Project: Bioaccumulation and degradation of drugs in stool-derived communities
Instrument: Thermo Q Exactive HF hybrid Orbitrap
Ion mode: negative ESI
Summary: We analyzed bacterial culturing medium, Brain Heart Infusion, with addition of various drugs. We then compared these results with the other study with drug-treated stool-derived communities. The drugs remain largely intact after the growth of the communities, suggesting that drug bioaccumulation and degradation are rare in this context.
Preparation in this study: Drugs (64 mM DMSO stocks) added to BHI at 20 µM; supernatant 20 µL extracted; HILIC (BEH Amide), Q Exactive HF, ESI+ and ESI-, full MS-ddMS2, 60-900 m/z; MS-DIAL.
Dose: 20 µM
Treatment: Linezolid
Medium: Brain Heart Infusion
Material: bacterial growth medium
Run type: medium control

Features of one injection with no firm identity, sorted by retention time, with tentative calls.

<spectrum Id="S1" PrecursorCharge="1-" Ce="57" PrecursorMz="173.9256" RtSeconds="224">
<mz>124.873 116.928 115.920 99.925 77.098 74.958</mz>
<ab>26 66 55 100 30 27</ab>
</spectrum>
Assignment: Reads as metal adduct ion. Estimated probability 0.86.

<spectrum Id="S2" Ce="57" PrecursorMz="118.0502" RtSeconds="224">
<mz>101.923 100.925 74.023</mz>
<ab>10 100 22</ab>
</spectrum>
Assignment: Ion formula C4H8NO3-; adduct and structure open. This scan alone may not settle the call.

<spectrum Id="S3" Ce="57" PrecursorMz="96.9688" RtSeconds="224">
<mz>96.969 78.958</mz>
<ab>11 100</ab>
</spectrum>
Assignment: Ion formula probably CH2ClO3-. This scan alone may not settle the call. Estimated probability 0.79.
Fragment ions: 96.969 CH2ClO3- (precursor); 78.958 CClO2- (H2O lost)
